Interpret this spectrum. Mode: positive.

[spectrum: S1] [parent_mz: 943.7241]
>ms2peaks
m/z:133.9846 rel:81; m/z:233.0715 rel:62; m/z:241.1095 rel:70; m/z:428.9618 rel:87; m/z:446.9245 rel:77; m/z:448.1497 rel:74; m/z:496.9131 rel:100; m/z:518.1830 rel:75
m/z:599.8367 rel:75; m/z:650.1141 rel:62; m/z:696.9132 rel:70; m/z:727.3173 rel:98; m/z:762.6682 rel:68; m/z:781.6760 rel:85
Precursor loses C6H10O5 to 781.6760. RT 201 s.

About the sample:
Instrument: maXis
Run type: standard
Method: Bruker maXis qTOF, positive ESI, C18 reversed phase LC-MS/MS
Material: natural product library compound MLS001158712
Study: NIH Natural Products Library
MassIVE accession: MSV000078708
